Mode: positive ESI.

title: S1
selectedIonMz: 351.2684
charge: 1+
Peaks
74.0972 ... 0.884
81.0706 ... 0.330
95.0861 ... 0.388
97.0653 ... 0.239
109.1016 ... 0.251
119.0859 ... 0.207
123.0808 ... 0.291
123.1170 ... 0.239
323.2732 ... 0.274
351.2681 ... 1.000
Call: Low-mass fragments fit 123.1170 C9H15+, 123.0808 C8H11O+, 119.0859 C9H11+, 109.1016 C8H13+, 97.0653 C6H9O+, 95.0861 C7H11+. No confident formula. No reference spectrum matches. Eluted at 2985 s.

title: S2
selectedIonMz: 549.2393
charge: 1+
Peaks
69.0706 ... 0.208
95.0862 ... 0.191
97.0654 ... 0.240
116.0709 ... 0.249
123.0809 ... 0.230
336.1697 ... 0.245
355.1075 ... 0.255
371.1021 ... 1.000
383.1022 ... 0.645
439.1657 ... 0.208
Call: Low-mass fragments fit 123.0809 C8H11O+, 116.0709 C5H10NO2+, 97.0654 C6H9O+, 95.0862 C7H11+. No confident formula. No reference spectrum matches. Eluted at 2986 s.

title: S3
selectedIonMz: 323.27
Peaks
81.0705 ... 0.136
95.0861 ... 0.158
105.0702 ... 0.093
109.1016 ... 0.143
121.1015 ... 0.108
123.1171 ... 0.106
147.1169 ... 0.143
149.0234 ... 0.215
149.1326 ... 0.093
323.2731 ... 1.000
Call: Low-mass fragments fit 149.1326 C11H17+, 147.1169 C11H15+, 123.1171 C9H15+, 121.1015 C9H13+, 109.1016 C8H13+, 105.0702 C8H9+, 95.0861 C7H11+. No confident formula. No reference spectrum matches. Eluted at 3003 s.

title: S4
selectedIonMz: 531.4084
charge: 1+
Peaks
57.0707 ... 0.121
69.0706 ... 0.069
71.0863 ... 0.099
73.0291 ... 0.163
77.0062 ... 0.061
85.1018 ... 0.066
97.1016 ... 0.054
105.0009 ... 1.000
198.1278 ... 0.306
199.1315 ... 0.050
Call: Low-mass fragments fit 97.1016 C7H13+, 85.1018 C6H13+. No confident formula. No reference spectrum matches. Eluted at 3014 s.

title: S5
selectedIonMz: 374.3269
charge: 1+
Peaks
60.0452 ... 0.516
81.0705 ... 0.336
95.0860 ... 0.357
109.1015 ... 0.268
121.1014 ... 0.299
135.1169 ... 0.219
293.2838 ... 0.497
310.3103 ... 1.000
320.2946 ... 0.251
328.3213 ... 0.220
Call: Low-mass fragments fit 135.1169 C10H15+, 121.1014 C9H13+, 109.1015 C8H13+, 95.0860 C7H11+. No confident formula. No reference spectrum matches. Eluted at 3026 s.

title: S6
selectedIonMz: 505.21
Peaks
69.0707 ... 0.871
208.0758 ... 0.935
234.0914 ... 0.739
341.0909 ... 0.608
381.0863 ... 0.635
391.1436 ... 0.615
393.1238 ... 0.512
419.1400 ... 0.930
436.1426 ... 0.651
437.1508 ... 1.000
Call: No confident formula. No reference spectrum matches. Eluted at 3027 s.

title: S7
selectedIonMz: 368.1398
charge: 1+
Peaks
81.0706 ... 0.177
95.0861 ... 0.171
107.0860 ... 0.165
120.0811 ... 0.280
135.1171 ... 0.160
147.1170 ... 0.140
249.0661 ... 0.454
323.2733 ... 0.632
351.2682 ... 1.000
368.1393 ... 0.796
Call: Low-mass fragments fit 147.1170 C11H15+, 135.1171 C10H15+, 120.0811 C8H10N+, 107.0860 C8H11+, 95.0861 C7H11+. No confident formula. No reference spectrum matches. Eluted at 3058 s.

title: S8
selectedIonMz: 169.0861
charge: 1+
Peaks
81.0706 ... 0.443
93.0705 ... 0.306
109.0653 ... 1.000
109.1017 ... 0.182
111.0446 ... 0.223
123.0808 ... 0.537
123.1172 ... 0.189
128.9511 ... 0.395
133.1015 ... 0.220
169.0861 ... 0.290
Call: Low-mass fragments fit 123.0808 C8H11O+, 111.0446 C6H7O2+, 109.1017 C8H13+, 109.0653 C7H9O+. No confident formula. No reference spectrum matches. Eluted at 3059 s.

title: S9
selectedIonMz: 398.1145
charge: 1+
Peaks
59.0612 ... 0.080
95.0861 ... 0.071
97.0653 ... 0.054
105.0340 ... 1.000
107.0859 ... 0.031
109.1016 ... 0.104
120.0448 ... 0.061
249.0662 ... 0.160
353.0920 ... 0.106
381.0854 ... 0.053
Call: Low-mass fragments fit 109.1016 C8H13+, 97.0653 C6H9O+, 95.0861 C7H11+. No confident formula. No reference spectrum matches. Eluted at 3079 s.

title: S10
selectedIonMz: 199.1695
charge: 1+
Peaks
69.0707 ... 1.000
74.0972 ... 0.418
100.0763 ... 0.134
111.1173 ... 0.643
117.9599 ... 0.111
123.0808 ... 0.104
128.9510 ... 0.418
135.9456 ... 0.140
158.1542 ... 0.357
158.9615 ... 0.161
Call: Low-mass fragments fit 158.1542 C9H20NO+, 111.1173 C8H15+. No confident formula. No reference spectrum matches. Eluted at 3092 s.

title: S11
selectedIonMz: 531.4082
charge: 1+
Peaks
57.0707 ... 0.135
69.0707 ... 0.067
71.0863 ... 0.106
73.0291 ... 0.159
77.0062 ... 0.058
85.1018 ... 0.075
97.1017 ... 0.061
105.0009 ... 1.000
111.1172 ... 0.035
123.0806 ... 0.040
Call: Low-mass fragments fit 97.1017 C7H13+, 85.1018 C6H13+. No confident formula. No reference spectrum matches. Eluted at 3096 s.

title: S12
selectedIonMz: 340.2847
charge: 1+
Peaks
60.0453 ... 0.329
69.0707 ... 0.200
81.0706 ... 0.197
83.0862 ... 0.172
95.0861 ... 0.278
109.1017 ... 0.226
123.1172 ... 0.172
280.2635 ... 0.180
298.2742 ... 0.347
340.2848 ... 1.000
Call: Low-mass fragments fit 123.1172 C9H15+, 109.1017 C8H13+, 95.0861 C7H11+. No confident formula. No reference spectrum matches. Eluted at 3100 s.

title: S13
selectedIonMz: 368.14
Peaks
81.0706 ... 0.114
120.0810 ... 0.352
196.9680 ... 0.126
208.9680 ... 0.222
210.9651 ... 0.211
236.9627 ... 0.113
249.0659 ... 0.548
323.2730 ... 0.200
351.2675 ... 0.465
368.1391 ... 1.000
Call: Low-mass fragments fit 120.0810 C8H10N+. No confident formula. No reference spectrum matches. Eluted at 3123 s.

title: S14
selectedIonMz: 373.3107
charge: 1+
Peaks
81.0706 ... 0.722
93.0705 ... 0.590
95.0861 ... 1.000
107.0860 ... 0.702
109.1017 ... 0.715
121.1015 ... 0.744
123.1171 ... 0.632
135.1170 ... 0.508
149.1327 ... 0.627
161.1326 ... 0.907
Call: Low-mass fragments fit 161.1326 C12H17+, 149.1327 C11H17+, 135.1170 C10H15+, 123.1171 C9H15+, 121.1015 C9H13+, 109.1017 C8H13+, 107.0860 C8H11+, 95.0861 C7H11+. No confident formula. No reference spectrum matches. Eluted at 3151 s.

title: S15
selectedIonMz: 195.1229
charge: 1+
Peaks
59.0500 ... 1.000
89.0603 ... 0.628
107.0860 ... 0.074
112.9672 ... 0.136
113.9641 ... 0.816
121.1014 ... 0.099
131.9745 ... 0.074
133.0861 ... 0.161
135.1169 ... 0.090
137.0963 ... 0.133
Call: Low-mass fragments fit 133.0861 C6H13O3+, 89.0603 C4H9O2+. No confident formula. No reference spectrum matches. Eluted at 3158 s.

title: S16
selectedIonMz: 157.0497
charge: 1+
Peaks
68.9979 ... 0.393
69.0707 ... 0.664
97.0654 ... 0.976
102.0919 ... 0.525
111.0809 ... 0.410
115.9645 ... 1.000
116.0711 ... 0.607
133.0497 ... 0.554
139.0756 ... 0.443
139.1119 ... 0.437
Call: Low-mass fragments fit 97.0654 C6H9O+. No confident formula. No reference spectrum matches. Eluted at 3164 s.

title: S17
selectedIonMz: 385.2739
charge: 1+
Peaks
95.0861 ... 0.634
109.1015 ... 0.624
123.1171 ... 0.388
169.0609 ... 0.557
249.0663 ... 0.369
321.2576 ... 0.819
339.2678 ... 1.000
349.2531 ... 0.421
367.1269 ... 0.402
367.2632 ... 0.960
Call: Low-mass fragments fit 169.0609 C7H9N2O3+, 123.1171 C9H15+, 109.1015 C8H13+, 95.0861 C7H11+. No confident formula. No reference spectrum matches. Eluted at 3194 s.

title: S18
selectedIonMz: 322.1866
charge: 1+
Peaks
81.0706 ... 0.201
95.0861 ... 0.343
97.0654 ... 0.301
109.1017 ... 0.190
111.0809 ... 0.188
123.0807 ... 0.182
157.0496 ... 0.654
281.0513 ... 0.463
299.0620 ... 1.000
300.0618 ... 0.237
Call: Low-mass fragments fit 111.0809 C7H11O+, 109.1017 C8H13+, 97.0654 C6H9O+, 95.0861 C7H11+. No confident formula. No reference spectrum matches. Eluted at 3241 s.

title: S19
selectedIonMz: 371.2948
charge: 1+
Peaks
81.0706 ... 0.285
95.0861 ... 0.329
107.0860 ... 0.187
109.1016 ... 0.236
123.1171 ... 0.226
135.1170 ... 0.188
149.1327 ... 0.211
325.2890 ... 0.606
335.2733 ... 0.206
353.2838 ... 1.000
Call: Low-mass fragments fit 149.1327 C11H17+, 135.1170 C10H15+, 123.1171 C9H15+, 109.1016 C8H13+, 107.0860 C8H11+, 95.0861 C7H11+. No confident formula. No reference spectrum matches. Eluted at 3327 s.

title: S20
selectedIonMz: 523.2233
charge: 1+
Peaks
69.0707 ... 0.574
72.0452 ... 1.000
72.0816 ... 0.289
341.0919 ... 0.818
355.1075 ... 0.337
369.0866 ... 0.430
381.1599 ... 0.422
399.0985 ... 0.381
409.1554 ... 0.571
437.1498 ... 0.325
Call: No confident formula. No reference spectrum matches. Eluted at 3369 s.

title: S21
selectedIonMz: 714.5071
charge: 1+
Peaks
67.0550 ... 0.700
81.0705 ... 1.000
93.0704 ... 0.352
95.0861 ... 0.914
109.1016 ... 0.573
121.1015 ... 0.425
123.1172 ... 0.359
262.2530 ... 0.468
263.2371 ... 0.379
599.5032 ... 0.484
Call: Low-mass fragments fit 123.1172 C9H15+, 121.1015 C9H13+, 109.1016 C8H13+, 95.0861 C7H11+, 93.0704 C7H9+. No confident formula. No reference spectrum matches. Eluted at 3454 s.

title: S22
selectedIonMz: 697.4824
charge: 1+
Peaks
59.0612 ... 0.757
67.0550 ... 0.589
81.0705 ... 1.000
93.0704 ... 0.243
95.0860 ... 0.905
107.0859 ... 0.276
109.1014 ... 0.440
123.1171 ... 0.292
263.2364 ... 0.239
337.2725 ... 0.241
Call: Low-mass fragments fit 123.1171 C9H15+, 109.1014 C8H13+, 107.0859 C8H11+, 95.0860 C7H11+, 93.0704 C7H9+, 81.0705 C6H9+. No confident formula. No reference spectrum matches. Eluted at 3457 s.

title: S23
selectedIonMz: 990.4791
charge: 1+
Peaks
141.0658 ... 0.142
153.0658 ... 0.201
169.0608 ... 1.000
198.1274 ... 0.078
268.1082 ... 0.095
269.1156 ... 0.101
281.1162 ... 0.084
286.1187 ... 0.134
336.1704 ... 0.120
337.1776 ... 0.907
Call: Low-mass fragments fit 169.0608 C7H9N2O3+, 153.0658 C7H9N2O2+, 141.0658 C6H9N2O2+. No confident formula. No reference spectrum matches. Eluted at 3462 s.

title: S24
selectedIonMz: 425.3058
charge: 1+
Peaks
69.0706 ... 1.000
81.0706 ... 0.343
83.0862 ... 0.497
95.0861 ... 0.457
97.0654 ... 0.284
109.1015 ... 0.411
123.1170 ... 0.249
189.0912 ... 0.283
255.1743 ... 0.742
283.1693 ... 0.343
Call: Low-mass fragments fit 123.1170 C9H15+, 109.1015 C8H13+, 97.0654 C6H9O+, 95.0861 C7H11+. No confident formula. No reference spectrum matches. Eluted at 3466 s.

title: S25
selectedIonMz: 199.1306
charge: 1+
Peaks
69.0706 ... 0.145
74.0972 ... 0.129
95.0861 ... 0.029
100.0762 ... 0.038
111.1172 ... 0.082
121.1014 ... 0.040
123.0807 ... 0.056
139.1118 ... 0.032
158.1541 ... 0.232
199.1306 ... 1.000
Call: Low-mass fragments fit 123.0807 C8H11O+. No confident formula. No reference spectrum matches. Eluted at 3471 s.

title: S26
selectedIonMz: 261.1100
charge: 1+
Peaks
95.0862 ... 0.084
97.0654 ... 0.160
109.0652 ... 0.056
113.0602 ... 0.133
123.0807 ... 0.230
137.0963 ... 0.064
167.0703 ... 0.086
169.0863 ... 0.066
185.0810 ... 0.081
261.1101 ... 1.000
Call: Low-mass fragments fit 169.0863 C9H13O3+, 137.0963 C9H13O+, 123.0807 C8H11O+, 113.0602 C6H9O2+, 109.0652 C7H9O+, 97.0654 C6H9O+. No confident formula. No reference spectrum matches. Eluted at 3535 s.

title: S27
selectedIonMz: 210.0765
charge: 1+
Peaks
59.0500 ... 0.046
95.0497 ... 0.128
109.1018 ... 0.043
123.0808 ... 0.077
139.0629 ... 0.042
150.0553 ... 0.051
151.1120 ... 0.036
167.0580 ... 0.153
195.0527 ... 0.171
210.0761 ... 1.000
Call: Low-mass fragments fit 123.0808 C8H11O+, 95.0497 C6H7O+. No confident formula. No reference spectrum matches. Eluted at 3643 s.

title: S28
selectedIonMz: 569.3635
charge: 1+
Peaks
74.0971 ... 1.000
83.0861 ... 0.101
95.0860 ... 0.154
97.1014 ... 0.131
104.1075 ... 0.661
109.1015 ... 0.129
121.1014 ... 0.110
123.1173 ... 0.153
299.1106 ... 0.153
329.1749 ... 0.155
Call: Low-mass fragments fit 123.1173 C9H15+, 121.1014 C9H13+, 109.1015 C8H13+, 104.1075 C5H14NO+, 97.1014 C7H13+, 95.0860 C7H11+, 83.0861 C6H11+. No confident formula. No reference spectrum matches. Eluted at 3686 s.

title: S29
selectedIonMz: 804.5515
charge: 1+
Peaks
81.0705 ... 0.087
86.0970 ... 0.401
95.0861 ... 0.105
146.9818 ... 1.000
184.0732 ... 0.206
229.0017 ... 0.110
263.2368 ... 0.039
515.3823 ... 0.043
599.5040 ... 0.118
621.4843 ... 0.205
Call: Low-mass fragments fit 95.0861 C7H11+, 86.0970 C5H12N+. No confident formula. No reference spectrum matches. Eluted at 3692 s.

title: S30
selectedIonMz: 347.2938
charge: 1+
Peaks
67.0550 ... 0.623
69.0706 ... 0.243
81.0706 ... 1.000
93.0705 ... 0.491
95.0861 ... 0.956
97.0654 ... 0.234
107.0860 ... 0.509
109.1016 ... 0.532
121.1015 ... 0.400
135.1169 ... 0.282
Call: Low-mass fragments fit 135.1169 C10H15+, 121.1015 C9H13+, 109.1016 C8H13+, 107.0860 C8H11+, 97.0654 C6H9O+, 95.0861 C7H11+, 93.0705 C7H9+. No confident formula. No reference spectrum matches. Eluted at 3696 s.

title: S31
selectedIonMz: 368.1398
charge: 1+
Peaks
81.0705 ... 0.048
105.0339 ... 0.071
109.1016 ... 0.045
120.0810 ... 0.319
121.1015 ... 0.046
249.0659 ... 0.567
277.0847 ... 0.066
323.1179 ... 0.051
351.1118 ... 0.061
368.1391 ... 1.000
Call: Low-mass fragments fit 121.1015 C9H13+, 120.0810 C8H10N+, 109.1016 C8H13+. No confident formula. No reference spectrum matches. Eluted at 3710 s.

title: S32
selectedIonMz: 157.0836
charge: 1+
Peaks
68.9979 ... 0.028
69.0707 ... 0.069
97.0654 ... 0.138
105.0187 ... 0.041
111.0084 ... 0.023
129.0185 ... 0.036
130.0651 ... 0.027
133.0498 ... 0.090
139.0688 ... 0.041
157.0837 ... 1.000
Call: No confident formula. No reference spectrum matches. Eluted at 3718 s.

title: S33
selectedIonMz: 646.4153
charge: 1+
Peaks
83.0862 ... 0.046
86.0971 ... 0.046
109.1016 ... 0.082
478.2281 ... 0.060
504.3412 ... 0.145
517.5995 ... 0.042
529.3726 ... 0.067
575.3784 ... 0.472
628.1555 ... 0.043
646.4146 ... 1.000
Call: Low-mass fragments fit 109.1016 C8H13+, 86.0971 C5H12N+. No confident formula. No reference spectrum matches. Eluted at 3738 s.

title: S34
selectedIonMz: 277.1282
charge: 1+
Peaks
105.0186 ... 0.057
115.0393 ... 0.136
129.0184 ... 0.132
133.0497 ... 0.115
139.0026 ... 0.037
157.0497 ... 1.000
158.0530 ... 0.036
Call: Low-mass fragments fit 157.0497 C7H9O4+, 133.0497 C5H9O4+, 129.0184 C5H5O4+, 115.0393 C5H7O3+, 105.0186 C3H5O4+. No confident formula. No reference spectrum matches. Eluted at 3842 s.

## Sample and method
Organism or sample type: Aspergillus terreus
Acquired on: Q Exactive
Study: FAC-MS A terreus
Accession: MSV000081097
